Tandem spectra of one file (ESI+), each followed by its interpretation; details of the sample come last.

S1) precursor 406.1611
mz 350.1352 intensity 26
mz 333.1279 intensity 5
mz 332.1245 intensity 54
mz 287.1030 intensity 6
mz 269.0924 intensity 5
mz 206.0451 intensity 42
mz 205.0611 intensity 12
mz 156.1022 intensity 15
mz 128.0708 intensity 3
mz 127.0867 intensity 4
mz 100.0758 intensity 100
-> C19H24N3O7+; most likely C19H23N3O7 as [M+H]+. No structure assigned. Class: Carboxylic acids and derivatives. Eluted at 4.5 min.
Annotated peaks: 100.0758: C5H10NO+ | 127.0867: C6H11N2O+ | 156.1022: C8H14NO2+ | 205.0611: C10H9N2O3+ | 206.0451: C10H8NO4+ | 269.0924: C15H13N2O3+ | 287.1030: C15H15N2O4+ | 332.1245: C16H18N3O5+ (C3H6O2 lost) | 350.1352: C16H20N3O6+ (C3H4O lost)
Ranked candidates for C19H23N3O7 [M+H]+: CCC(=O)N(O)CCCCC(NC(=O)c1coc(-c2ccccc2O)n1)C(=O)O (in silico), p=0.16 | other, p=0.84

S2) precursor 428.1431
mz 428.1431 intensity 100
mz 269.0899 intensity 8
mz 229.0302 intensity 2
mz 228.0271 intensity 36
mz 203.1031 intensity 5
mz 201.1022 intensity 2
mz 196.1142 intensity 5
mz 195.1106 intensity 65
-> C19H23N3NaO7+; most likely C19H23N3O7 as [M+Na]+. No structure assigned. Class: Carboxylic acids and derivatives. Another ion of the same compound would help confirm this. Eluted at 4.5 min.
Annotated peaks: 195.1106: C8H16N2NaO2+ | 203.1031: C8H15N2O4+ | 228.0271: C10H7NNaO4+ | 269.0899: C13H14N2NaO3+ | 428.1431: C19H23N3NaO7+ (precursor)

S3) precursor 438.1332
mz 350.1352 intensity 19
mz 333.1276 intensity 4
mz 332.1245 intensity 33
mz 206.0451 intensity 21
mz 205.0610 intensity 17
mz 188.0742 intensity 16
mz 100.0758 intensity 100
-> Formula candidates: C19H24N3O7S+, score 0.47. Low-mass fragments fit 100.0758 C5H10NO+. Eluted at 4.6 min.

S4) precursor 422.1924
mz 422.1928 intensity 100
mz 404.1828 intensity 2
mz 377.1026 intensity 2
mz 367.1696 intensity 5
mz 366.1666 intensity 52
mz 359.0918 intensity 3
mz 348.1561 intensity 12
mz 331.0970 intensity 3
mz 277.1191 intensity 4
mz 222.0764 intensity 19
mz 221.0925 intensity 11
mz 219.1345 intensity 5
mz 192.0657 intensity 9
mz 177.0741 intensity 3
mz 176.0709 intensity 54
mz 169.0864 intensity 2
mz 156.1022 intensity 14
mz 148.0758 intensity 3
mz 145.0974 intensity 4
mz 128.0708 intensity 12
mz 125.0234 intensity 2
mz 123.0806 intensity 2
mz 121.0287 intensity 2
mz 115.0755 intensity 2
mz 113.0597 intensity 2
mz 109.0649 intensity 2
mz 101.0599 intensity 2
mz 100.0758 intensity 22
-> C20H28N3O7+; most likely C20H27N3O7 as [M+H]+. No structure assigned. Class: Carboxylic acids and derivatives. Eluted at 4.7 min.
Annotated peaks: 100.0758: C5H10NO+ | 115.0755: C6H11O2+ | 123.0806: C8H11O+ | 125.0234: C6H5O3+ | 128.0708: C6H10NO2+ | 145.0974: C6H13N2O2+ | 148.0758: C9H10NO+ | 156.1022: C8H14NO2+ | 176.0709: C10H10NO2+ | 192.0657: C10H10NO3+ | 219.1345: C9H19N2O4+ | 221.0925: C11H13N2O3+ | 222.0764: C11H12NO4+ | 277.1191: C14H17N2O4+ | 348.1561: C17H22N3O5+ (C3H6O2 lost) | 366.1666: C17H24N3O6+ (C3H4O lost) | 422.1928: C20H28N3O7+ (precursor)
Ranked candidates for C20H27N3O7 [M+H]+: CCC(=O)N(O)CCCCC(NC(=O)C1N=C(c2ccccc2O)OC1C)C(=O)O (in silico), p=0.13 | other, p=0.87

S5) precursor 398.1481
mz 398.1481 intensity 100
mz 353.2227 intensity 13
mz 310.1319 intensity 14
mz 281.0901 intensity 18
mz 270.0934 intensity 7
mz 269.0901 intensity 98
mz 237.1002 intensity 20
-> C22H21N3NaO3+; most likely C22H21N3O3 as [M+Na]+. No structure assigned. Another ion of the same compound would help confirm this. Eluted at 4.9 min.
Annotated peaks: 237.1002: C13H14N2NaO+ | 269.0901: C13H14N2NaO3+ | 281.0901: C14H14N2NaO3+ | 310.1319: C19H17N3Na+ (C3H4O3 lost) | 398.1481: C22H21N3NaO3+ (precursor)

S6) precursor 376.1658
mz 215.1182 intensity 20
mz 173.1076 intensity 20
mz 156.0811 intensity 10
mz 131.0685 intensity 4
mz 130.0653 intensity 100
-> C22H22N3O3+; most likely C22H21N3O3 as [M+H]+. No structure assigned. Eluted at 4.9 min.
Annotated peaks: 130.0653: C9H8N+ | 156.0811: C11H10N+ | 173.1076: C11H13N2+ | 215.1182: C13H15N2O+
Ranked candidates for C22H21N3O3 [M+H]+: O=C(Cc1c[nH]c2ccccc12)NC(CCc1c[nH]c2ccccc12)C(=O)O, p=0.25 | other, p=0.75

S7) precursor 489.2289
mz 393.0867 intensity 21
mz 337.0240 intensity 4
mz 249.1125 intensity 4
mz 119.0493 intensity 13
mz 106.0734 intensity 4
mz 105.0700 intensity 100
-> Formula candidates: C18H37N2O13+, score 0.18. Low-mass fragments fit 105.0700 C8H9+. Eluted at 5.9 min.

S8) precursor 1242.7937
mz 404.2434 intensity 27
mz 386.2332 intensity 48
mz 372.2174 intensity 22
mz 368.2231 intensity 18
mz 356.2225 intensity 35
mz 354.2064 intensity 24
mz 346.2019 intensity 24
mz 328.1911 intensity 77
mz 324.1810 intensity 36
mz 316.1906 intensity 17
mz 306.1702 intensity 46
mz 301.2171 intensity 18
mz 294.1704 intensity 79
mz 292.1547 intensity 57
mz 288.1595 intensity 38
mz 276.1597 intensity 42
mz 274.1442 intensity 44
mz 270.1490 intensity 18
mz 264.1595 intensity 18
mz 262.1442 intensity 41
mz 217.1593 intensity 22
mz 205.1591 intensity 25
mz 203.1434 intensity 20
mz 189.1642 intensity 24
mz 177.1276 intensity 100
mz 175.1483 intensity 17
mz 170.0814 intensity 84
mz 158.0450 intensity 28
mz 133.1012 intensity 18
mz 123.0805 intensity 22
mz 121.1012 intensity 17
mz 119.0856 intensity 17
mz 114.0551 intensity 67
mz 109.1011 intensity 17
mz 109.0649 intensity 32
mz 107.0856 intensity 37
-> Low-mass fragments fit 170.0814 C8H12NO3+, 133.1012 C10H13+, 123.0805 C8H11O+, 121.1012 C9H13+, 119.0856 C9H11+, 114.0551 C5H8NO2+, 109.1011 C8H13+, 109.0649 C7H9O+, 107.0856 C8H11+. Eluted at 7.3 min.

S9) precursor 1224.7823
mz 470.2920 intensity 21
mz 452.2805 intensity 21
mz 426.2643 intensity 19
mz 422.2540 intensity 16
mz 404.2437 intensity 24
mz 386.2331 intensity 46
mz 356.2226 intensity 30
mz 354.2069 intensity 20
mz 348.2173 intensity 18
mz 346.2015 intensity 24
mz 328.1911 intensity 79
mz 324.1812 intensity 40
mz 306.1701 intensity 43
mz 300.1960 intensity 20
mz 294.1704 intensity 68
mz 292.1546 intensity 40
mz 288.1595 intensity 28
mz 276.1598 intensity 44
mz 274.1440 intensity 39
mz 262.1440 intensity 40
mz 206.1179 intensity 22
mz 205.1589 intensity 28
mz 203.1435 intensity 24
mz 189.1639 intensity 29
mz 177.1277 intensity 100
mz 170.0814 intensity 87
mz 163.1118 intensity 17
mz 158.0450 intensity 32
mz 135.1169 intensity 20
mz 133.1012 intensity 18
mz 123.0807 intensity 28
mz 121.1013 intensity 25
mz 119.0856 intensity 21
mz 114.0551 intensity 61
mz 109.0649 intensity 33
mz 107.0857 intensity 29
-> Low-mass fragments fit 170.0814 C8H12NO3+, 135.1169 C10H15+, 133.1012 C10H13+, 123.0807 C8H11O+, 121.1013 C9H13+, 119.0856 C9H11+, 114.0551 C5H8NO2+, 109.0649 C7H9O+, 107.0857 C8H11+. Eluted at 7.3 min.

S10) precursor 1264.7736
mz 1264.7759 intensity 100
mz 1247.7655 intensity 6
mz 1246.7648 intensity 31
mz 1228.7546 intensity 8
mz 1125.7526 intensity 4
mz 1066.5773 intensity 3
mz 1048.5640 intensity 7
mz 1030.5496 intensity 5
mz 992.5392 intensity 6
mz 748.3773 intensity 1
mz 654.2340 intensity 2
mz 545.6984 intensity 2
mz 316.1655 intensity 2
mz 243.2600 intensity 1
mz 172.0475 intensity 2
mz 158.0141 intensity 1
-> Mass differences fit H2O to 1246.7648, 2 H2O to 1228.7546. Eluted at 7.3 min.

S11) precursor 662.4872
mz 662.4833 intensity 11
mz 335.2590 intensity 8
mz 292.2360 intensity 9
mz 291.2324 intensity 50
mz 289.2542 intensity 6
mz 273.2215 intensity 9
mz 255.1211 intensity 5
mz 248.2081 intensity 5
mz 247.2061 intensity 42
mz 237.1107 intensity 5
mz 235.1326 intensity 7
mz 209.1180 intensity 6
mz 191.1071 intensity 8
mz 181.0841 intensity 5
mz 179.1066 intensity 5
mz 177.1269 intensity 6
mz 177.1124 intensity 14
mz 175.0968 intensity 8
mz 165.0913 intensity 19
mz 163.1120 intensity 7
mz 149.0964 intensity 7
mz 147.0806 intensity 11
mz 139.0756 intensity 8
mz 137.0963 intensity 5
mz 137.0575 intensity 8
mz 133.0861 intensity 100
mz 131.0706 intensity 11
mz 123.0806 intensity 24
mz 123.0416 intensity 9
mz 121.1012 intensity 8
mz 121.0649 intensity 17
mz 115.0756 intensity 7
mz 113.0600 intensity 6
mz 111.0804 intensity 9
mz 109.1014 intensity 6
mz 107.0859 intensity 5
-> Low-mass fragments fit 163.1120 C11H15O+, 149.0964 C10H13O+, 133.0861 C6H13O3+, 131.0706 C6H11O3+, 123.0806 C8H11O+, 121.1012 C9H13+, 121.0649 C8H9O+, 115.0756 C6H11O2+, 113.0600 C6H9O2+, 109.1014 C8H13+. Often a marker: 133.0861 (polyethylene glycol unit); isomers are possible. Eluted at 7.7 min.

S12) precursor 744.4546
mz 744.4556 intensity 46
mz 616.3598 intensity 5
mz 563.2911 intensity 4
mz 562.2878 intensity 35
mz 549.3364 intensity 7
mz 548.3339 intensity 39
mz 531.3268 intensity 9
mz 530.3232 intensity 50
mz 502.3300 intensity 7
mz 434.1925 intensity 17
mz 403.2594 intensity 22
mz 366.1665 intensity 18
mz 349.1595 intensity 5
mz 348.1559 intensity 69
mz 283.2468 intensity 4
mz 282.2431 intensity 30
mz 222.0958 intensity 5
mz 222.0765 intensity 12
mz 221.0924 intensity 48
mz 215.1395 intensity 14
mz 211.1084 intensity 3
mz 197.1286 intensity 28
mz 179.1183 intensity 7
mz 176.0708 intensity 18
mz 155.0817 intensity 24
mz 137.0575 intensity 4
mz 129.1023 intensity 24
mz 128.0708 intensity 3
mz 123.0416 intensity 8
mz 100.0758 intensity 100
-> C39H62N5O9+; most likely C39H61N5O9 as [M+H]+. No structure assigned. Eluted at 7.9 min.
Annotated peaks: 100.0758: C5H10NO+ | 129.1023: C6H13N2O+ | 155.0817: C7H11N2O2+ | 176.0708: C10H10NO2+ | 179.1183: C10H15N2O+ | 197.1286: C10H17N2O2+ | 215.1395: C10H19N2O3+ | 221.0924: C11H13N2O3+ | 282.2431: C17H32NO2+ | 348.1559: C17H22N3O5+ | 366.1665: C17H24N3O6+ | 403.2594: C23H35N2O4+ | 434.1925: C21H28N3O7+ | 530.3232: C29H44N3O6+ | 548.3339: C29H46N3O7+ | 562.2878: C27H40N5O8+ | 616.3598: C33H50N3O8+ | 744.4556: C39H62N5O9+ (precursor)
Ranked candidates for C39H61N5O9 [M+H]+: CCCCCCCCCCCC(=O)N(O)CCCCC(NC(=O)C1(C)COC(c2ccccc2O)=N1)C(=O)OC(C)CC(=O)NC1CCCCNC1=O (in silico), p=0.10 | other, p=0.90

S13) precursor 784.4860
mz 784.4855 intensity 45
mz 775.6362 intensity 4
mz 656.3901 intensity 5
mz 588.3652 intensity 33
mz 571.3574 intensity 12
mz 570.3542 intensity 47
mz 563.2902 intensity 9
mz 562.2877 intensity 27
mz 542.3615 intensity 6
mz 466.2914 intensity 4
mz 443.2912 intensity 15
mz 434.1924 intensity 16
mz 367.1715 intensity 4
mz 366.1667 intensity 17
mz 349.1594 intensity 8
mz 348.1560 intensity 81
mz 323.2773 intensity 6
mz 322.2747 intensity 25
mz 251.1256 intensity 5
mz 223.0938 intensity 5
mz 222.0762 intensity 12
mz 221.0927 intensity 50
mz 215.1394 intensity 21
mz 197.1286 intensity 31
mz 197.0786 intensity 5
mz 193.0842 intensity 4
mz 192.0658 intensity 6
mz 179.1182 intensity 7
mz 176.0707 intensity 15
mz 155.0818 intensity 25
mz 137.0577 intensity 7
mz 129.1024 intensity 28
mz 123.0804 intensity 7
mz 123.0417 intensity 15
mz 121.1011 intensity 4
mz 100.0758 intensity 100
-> Ion formula probably C42H66N5O9+. Eluted at 8.2 min.
Annotated peaks: 100.0758: C5H10NO+ | 121.1011: C9H13+ | 123.0417: C5H5N3O+• | 123.0804: C8H11O+ | 129.1024: C6H13N2O+ | 155.0818: C7H11N2O2+ | 176.0707: C10H10NO2+ | 179.1182: C10H15N2O+ | 192.0658: C10H10NO3+ | 197.1286: C10H17N2O2+ | 215.1394: C10H19N2O3+ | 221.0927: C11H13N2O3+ | 322.2747: C20H36NO2+ | 348.1560: C17H22N3O5+ | 366.1667: C17H24N3O6+ | 434.1924: C21H28N3O7+ | 443.2912: C26H39N2O4+ | 562.2877: C27H40N5O8+ | 570.3542: C32H48N3O6+ | 656.3901: C36H54N3O8+ | 784.4855: C42H66N5O9+ (precursor)

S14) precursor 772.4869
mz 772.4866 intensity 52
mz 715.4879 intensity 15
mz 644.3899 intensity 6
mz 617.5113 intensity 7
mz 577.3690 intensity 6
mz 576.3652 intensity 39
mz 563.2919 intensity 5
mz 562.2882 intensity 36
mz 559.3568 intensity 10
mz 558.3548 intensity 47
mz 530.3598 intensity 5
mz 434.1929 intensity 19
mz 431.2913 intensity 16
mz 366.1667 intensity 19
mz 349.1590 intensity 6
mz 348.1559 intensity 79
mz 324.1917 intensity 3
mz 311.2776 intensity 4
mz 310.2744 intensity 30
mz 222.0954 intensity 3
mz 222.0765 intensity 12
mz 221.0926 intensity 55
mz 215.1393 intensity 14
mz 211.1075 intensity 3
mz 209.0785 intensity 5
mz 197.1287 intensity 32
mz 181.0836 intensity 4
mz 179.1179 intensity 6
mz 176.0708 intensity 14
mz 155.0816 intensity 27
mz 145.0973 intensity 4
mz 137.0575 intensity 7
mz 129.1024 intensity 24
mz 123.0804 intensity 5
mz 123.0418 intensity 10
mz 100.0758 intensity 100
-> Ion formula probably C41H66N5O9+. Eluted at 8.2 min.
Annotated peaks: 100.0758: C5H10NO+ | 123.0804: C8H11O+ | 129.1024: C6H13N2O+ | 155.0816: C7H11N2O2+ | 176.0708: C10H10NO2+ | 179.1179: C10H15N2O+ | 197.1287: C10H17N2O2+ | 215.1393: C10H19N2O3+ | 221.0926: C11H13N2O3+ | 310.2744: C19H36NO2+ | 348.1559: C17H22N3O5+ | 366.1667: C17H24N3O6+ | 431.2913: C25H39N2O4+ | 434.1929: C21H28N3O7+ | 530.3598: C30H48N3O5+ | 558.3548: C31H48N3O6+ | 562.2882: C27H40N5O8+ | 644.3899: C35H54N3O8+ | 715.4879: C39H65N5O7+• | 772.4866: C41H66N5O9+ (precursor)
Ranked candidates for C41H65N5O9 [M+H]+: CCCCCCCCCCCCCC(=O)N(O)CCCCC(NC(=O)C1(C)COC(c2ccccc2O)=N1)C(=O)OC(C)CC(=O)NC1CCCCNC1=O (in silico), p=0.14 | other, p=0.86

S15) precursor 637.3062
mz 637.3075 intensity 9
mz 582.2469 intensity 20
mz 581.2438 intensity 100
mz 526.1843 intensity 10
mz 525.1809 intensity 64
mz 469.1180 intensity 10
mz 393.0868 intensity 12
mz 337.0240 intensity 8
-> Ion formula probably C33H51O8P2+. Eluted at 8.3 min.
Annotated peaks: 337.0240: C11H15O8P2+ | 393.0868: C15H23O8P2+ | 469.1180: C21H27O8P2+ | 525.1809: C25H35O8P2+ | 581.2438: C29H43O8P2+ (C4H8 lost) | 637.3075: C33H51O8P2+ (precursor)
Ranked candidates for C33H50O8P2 [M+H]+: CC(C)(C)c1ccc(OP2(=O)OCC3(CO2)COP(=O)(Oc2ccc(C(C)(C)C)cc2C(C)(C)C)OC3)c(C(C)(C)C)c1, p=0.47 | other, p=0.53

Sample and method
Organism or sample type: Streptomyces sp.
Mass spectrometer: Q Exactive
Sample: time: 14 days; extract: methanol; method: C18 reversed phase, positive mode DDA, Q Exactive; medium: ISP-2 agar; material: culture extract
Dataset: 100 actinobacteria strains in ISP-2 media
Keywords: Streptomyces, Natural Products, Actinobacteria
